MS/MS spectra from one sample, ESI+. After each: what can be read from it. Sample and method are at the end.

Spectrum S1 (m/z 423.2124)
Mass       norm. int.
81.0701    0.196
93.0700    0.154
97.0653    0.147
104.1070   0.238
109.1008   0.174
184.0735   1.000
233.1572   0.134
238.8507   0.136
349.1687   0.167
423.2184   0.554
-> By mass alone: 109.1008 C8H13+, 104.1070 C5H14NO+, 97.0653 C6H9O+, 93.0700 C7H9+, 81.0701 C6H9+. Commonly read as 104.1070 (choline), though other structures fit. Elutes at 5.6 min.

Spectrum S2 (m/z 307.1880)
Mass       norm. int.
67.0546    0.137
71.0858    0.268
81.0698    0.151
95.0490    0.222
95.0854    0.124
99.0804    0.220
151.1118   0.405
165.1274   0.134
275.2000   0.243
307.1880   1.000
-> By mass alone: 165.1274 C11H17O+, 151.1118 C10H15O+, 99.0804 C6H11O+, 95.0854 C7H11+, 95.0490 C6H7O+, 81.0698 C6H9+, 71.0858 C5H11+, 67.0546 C5H7+. Elutes at 5.5 min.

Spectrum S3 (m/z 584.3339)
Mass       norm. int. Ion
60.0811    0.042      C3H10N+
86.0965    0.196      C5H12N+
104.1069   0.475      C5H14NO+
124.9998   0.063      C2H6O4P+
184.0732   1.000      C5H15NO4P+
185.0763   0.055
-> Tentatively the lipid LPC 22:6;O (C30H50NO8P, [M+H]+). Elutes at 5.6 min.

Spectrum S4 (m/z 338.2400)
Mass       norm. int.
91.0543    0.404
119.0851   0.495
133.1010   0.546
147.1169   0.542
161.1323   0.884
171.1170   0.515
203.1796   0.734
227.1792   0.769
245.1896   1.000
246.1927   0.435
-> Tentative composition C20H33O4+. What was isolated is the M+1 isotope of that ion. Elutes at 5.4 min.

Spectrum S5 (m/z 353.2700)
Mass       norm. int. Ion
67.0545    0.592      C5H7+
81.0700    0.999      C6H9+
93.0698    0.547      C7H9+
95.0854    0.905      C7H11+
107.0855   0.477      C8H11+
109.1010   0.472      C8H13+
121.1011   0.487      C9H13+
135.1166   0.445      C10H15+
243.2104   0.458      C18H27+ loss of C3H10O4
261.2207   1.000      C18H29O+ loss of C3H8O3
-> Tentatively the lipid MG 18:3 (C21H36O4, [M+H]+). Elutes at 5.6 min.

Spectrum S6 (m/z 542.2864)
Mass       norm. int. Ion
62.0604    0.414      C2H8NO+
79.0544    0.585      C6H7+
81.0700    0.588      C6H9+
91.0543    0.727      C7H7+
93.0699    0.753      C7H9+
105.0698   0.461      C8H9+
129.0694   0.373      C10H9+
131.0854   0.626      C10H11+
184.0733   0.922      C5H15NO4P+
401.2680   1.000      C25H37O4+ loss of C2H8NO4P
-> Tentative composition C27H45NO8P+. Elutes at 5.4 min.

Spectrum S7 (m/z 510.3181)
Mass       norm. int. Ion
60.0812    0.035
86.0963    0.211      C5H12N+
104.1069   1.000      C5H14NO+
105.1105   0.023
124.9993   0.025
184.0732   0.905      C5H15NO4P+
185.0770   0.025
478.0254   0.023
510.3179   0.147      precursor
-> Tentatively the lipid LPC 16:1;O (C24H48NO8P, [M+H]+). Elutes at 5.4 min.

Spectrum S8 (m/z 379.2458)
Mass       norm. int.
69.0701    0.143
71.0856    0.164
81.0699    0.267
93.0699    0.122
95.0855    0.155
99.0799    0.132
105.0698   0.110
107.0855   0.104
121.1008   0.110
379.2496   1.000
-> Formula candidates: C22H35O5+ (88% of fragment height). By mass alone: 121.1008 C9H13+, 107.0855 C8H11+, 105.0698 C8H9+, 95.0855 C7H11+, 93.0699 C7H9+, 81.0699 C6H9+, 71.0856 C5H11+, 69.0701 C5H9+. Elutes at 5.5 min.

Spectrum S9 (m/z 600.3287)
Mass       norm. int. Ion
60.0811    0.030
86.0964    0.146      C5H12N+
104.1068   0.116      C5H14NO+
124.9995   0.061      C2H6O4P+
184.0731   1.000      C5H15NO4P+
185.0764   0.024
-> C30H51NO9P+; most likely C30H50NO9P as [M+H]+. No structure assigned. Class: Glycerophospholipids. Elutes at 5.4 min.

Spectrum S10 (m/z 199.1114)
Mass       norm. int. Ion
74.0967    0.341
79.0543    0.101      C6H7+ loss of C8H8O
91.0540    0.251      C7H7+ loss of C7H8O
129.0700   0.178      C10H9+ loss of C4H6O
143.0854   0.234      C11H11+ loss of C3H4O
155.0851   0.218      C12H11+ loss of C2H4O
157.1011   0.243      C12H13+ loss of C2H2O
171.1162   0.127      C13H15+ loss of CO
181.1008   0.256      C14H13+ loss of H2O
199.1115   1.000      precursor
-> Composition C14H15O+; not identified further. Elutes at 5.7 min.

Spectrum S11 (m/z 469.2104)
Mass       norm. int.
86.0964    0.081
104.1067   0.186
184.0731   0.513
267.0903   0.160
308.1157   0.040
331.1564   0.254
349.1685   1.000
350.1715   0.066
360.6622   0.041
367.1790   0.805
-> Formula candidates: C21H33N4O6S+ (96% of fragment height); C29H29N2O4+ (91% of fragment height). By mass alone: 104.1067 C5H14NO+, 86.0964 C5H12N+. Commonly read as 104.1067 (choline), though other structures fit. Elutes at 5.7 min.

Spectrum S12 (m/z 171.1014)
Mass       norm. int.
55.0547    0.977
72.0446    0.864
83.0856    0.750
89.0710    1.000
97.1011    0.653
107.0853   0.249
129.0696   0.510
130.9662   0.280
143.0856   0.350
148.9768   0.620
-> Composition C9H15O3+; not identified further. Elutes at 5.5 min.

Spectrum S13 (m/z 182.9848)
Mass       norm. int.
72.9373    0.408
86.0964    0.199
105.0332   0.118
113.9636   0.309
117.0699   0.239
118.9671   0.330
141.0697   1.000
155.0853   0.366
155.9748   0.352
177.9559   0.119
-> Reads as inorganic or metal-containing ion. A better scan would help confirm this. Elutes at 5.5 min.

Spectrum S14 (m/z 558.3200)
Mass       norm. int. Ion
62.0929    0.046
79.0545    0.069      C6H7+
86.0964    0.136      C5H12N+
104.1069   0.396      C5H14NO+
119.0857   0.101      C9H11+
184.0730   1.000      C5H15NO4P+
245.1704   0.071
314.3260   0.069
-> Tentatively the lipid LPC 20:5;O (C28H48NO8P, [M+H]+). Elutes at 5.6 min.

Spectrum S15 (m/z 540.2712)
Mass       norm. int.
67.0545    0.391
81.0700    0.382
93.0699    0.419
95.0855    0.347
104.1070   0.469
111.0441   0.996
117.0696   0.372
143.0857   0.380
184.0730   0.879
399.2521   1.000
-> Formula candidates: C27H43NO8P+ (100% of fragment height). Mass differences fit C2H8NO4P to 399.2521. By mass alone: 143.0857 C11H11+, 117.0696 C9H9+, 111.0441 C6H7O2+, 104.1070 C5H14NO+, 95.0855 C7H11+, 93.0699 C7H9+, 81.0700 C6H9+, 67.0545 C5H7+. Commonly read as 104.1070 (choline), though other structures fit. Elutes at 5.6 min.

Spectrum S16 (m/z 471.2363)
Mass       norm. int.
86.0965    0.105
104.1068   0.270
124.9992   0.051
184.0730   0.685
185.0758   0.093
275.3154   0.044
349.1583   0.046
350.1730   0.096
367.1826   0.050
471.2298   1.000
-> By mass alone: 104.1068 C5H14NO+, 86.0965 C5H12N+. Commonly read as 104.1068 (choline), though other structures fit. Elutes at 5.6 min.

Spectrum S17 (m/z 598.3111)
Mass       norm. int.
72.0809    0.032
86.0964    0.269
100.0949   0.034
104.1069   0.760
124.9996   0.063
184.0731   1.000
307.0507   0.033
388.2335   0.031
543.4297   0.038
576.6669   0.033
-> Formula candidates: C30H49NO9P+ (76% of fragment height). By mass alone: 104.1069 C5H14NO+, 86.0964 C5H12N+. Commonly read as 104.1069 (choline), though other structures fit. Elutes at 5.5 min.

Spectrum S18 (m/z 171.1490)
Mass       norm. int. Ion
55.0547    0.350      C4H7+ loss of C5H12N2O
72.0446    0.505      C3H6NO+ loss of C6H13N
83.0856    0.418      C6H11+ loss of C3H8N2O
89.0709    0.733      C3H9N2O+ loss of C6H10
97.1011    0.269      C7H13+ loss of C2H6N2O
129.0697   0.374
130.9662   0.181
143.0853   0.326
148.9770   0.484
171.1491   1.000      precursor
-> Tentatively 3-Cyclohexyl-1,1-dimethylurea, CN(C)C(=O)NC1CCCCC1 or a related isomer (C9H18N2O, [M+H]+). Elutes at 5.4 min.
Chance of each structure for C9H18N2O [M+H]+: 3-Cyclohexyl-1,1-dimethylurea, CN(C)C(=O)NC1CCCCC1: 0.23; none of these: 0.77

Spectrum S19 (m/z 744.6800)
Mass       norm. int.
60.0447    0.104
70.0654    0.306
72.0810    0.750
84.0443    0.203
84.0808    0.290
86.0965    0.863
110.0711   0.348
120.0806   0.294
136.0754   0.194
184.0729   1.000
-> By mass alone: 136.0754 C8H10NO+, 120.0806 C8H10N+, 110.0711 C5H8N3+, 86.0965 C5H12N+, 84.0808 C5H10N+, 84.0443 C4H6NO+, 72.0810 C4H10N+, 70.0654 C4H8N+, 60.0447 C2H6NO+. Commonly read as 136.0754 (tyrosine immonium), 120.0806 (phenylalanine immonium), 110.0711 (histidine immonium), though other structures fit. Elutes at 5.4 min.

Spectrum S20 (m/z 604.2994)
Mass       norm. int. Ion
86.0965    0.256      C5H12N+
104.1066   0.772      C5H14NO+
184.0730   1.000
278.1670   0.078
343.0244   0.078
482.3680   0.077
-> Tentative composition C30H48NNaO8P+. This ion alone may not settle the call. Elutes at 5.7 min.

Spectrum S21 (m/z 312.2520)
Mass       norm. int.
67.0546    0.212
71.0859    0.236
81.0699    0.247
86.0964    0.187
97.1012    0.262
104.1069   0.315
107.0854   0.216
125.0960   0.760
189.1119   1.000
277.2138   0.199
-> By mass alone: 125.0960 C8H13O+, 107.0854 C8H11+, 104.1069 C5H14NO+, 97.1012 C7H13+, 86.0964 C5H12N+, 81.0699 C6H9+, 71.0859 C5H11+, 67.0546 C5H7+. Commonly read as 104.1069 (choline), though other structures fit. Elutes at 5.4 min.

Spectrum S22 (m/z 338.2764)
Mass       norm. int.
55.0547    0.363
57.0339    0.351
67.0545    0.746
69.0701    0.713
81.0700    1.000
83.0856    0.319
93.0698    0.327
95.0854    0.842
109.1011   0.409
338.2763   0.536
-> Tentatively the lipid MG 18:2 (C21H38O4, [M+H-H2O]+). What was isolated is the M+1 isotope of that ion. Elutes at 5.7 min.

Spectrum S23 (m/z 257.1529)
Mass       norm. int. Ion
104.1068   0.182
129.0696   0.152      C10H9+ loss of C7H12O2
131.0854   0.131      C10H11+ loss of C7H10O2
140.0679   0.398
145.1006   0.146      C11H13+ loss of C6H8O2
169.1012   0.170      C13H13+ loss of C4H8O2
197.1320   0.265      C15H17+ loss of C2H4O2
221.1326   0.140      C17H17+ loss of 2 H2O
239.1431   0.190      C17H19O+ loss of H2O
257.1534   1.000      precursor
-> Composition C17H21O2+; not identified further. Elutes at 5.5 min.

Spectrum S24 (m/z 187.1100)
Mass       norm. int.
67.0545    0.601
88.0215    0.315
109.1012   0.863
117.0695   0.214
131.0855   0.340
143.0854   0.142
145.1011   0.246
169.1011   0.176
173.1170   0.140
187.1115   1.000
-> By mass alone: 169.1011 C13H13+, 145.1011 C11H13+, 143.0854 C11H11+, 131.0855 C10H11+, 117.0695 C9H9+, 109.1012 C8H13+, 67.0545 C5H7+. Elutes at 5.5 min.

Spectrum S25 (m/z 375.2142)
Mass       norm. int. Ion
67.0546    0.105      C5H7+
79.0543    0.093      C6H7+
81.0700    0.095      C6H9+
93.0698    0.120      C7H9+
117.0699   0.104      C9H9+
119.0854   0.095      C9H11+
129.0698   0.097      C10H9+
131.0853   0.096      C10H11+
283.2048   0.093      C20H27O+ loss of H5NaO4
375.2134   1.000      precursor
-> Tentative composition C20H32NaO5+. A better scan would help confirm this. Elutes at 5.5 min.

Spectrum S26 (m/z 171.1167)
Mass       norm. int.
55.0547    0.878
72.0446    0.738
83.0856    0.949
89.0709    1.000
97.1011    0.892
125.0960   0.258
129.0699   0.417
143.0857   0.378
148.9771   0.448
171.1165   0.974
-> Tentative composition C13H15+. Elutes at 5.4 min.

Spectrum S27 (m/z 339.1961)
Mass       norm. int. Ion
67.0545    0.323      C5H7+
81.0699    0.359      C6H9+
93.0697    0.364      C7H9+
95.0857    0.404      C7H11+
107.0853   0.284      C8H11+
109.0645   0.285      C7H9O+
131.0855   0.280      C10H11+
135.0801   0.317      C9H11O+
247.2054   0.286
339.1950   1.000      precursor
-> Tentative composition C22H27O3+. Elutes at 5.5 min.

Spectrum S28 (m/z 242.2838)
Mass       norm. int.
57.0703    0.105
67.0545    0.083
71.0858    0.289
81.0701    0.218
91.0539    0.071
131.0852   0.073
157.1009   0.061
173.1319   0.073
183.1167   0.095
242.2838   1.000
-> Composition C16H36N+; not identified further. Elutes at 5.4 min.

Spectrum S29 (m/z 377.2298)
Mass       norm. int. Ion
67.0544    0.042      C5H7+
71.0858    0.021      C5H11+
79.0542    0.019      C6H7+
81.0698    0.021      C6H9+
91.0541    0.037      C7H7+
93.0697    0.058      C7H9+
95.0852    0.035      C7H11+
117.0694   0.020      C9H9+
197.0811   0.037      C10H13O4+ loss of C10H21NaO
377.2291   1.000      precursor
-> Tentative composition C20H34NaO5+. This ion alone may not settle the call. Elutes at 5.4 min.

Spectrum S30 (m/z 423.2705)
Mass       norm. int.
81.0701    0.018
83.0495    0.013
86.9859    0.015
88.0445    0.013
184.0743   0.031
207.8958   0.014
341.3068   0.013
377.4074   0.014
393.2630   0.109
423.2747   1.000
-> By mass alone: 83.0495 C5H7O+, 81.0701 C6H9+. Elutes at 5.4 min.

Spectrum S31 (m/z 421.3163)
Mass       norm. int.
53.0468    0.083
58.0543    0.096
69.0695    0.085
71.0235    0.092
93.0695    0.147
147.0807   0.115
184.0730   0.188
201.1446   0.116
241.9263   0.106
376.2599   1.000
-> Formula candidates: C23H41N4O3+ (58% of fragment height). Mass differences fit C2H7N to 376.2599. By mass alone: 93.0695 C7H9+, 71.0235 C2H3N2O+, 69.0695 C5H9+. Elutes at 5.4 min.

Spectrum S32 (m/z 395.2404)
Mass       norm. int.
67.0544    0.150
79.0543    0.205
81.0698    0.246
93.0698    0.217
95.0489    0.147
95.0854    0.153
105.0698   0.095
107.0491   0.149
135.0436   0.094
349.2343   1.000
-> Mass differences fit CH2O2 to 349.2343. By mass alone: 107.0491 C7H7O+, 105.0698 C8H9+, 95.0854 C7H11+, 95.0489 C6H7O+, 93.0698 C7H9+, 81.0698 C6H9+, 79.0543 C6H7+, 67.0544 C5H7+. Elutes at 5.7 min.

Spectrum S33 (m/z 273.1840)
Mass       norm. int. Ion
105.0699   0.115      C8H9+ loss of C10H16O2
117.0699   0.147      C9H9+ loss of C9H16O2
131.0855   0.310      C10H11+ loss of C8H14O2
145.1011   0.335      C11H13+ loss of C7H12O2
157.1012   0.158      C12H13+ loss of C6H12O2
171.1171   0.284      C13H15+ loss of C5H10O2
213.1268   0.118      C15H17O+ loss of C3H8O
226.2525   0.429
232.9286   0.183
273.1844   1.000      precursor
-> Composition C18H25O2+; not identified further. Elutes at 5.7 min.

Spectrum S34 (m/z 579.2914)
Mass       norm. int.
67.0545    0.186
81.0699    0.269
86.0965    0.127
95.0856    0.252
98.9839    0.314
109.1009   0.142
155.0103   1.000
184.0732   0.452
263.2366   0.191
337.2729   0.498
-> By mass alone: 109.1009 C8H13+, 95.0856 C7H11+, 86.0965 C5H12N+, 81.0699 C6H9+, 67.0545 C5H7+. Elutes at 5.7 min.

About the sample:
Species: Mus musculus
Mass spectrometer: Q Exactive
Preparation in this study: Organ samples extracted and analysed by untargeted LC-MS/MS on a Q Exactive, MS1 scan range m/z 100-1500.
Material: heart
Sex: female
Dataset: ABX 3D Mouse Plates 22-28
Keywords: 3DMouse
Repository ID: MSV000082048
